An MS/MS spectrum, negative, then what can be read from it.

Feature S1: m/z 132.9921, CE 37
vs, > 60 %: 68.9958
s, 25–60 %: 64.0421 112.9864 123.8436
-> Likely formula C2H2F4O2 ([M-H]-, ion C2HF4O2-). Estimated probability 0.85. It comes off at 51.2 min.
Chance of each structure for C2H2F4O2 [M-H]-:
0.23 1,2,2,2-tetrafluoroethane-1,1-diol, OC(O)(F)C(F)(F)F
0.14 1,1,1,2-tetrafluoro-2-hydroperoxyethane, OOC(F)C(F)(F)F
0.11 1,1,2,2-tetrafluoroethane-1,2-diol, OC(F)(F)C(O)(F)F (in silico)
0.52 none of these
Peaks:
112.9864 C2F3O2-
68.9958 CF3-

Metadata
Sample origin: Mus musculus
MS platform: Thermo Q Exactive Plus Orbitrap
Study design: Primary hepatocytes from GLS2 knockout and wild-type mice were compared after a glutamine-free period and 60 min of glutamine resupply. The aim was to find metabolite features altered by GLS2 loss and to test a retention time prediction model for identifying them.
Treatment: 5 mM glutamine resupply after glutamine-free medium
Time: 60 min after glutamine
Genotype: wild type
Material: primary hepatocytes
Sample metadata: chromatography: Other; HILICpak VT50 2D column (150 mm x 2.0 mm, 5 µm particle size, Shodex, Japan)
Study: GLS2KO vs WT mouse hepatocytes
Repository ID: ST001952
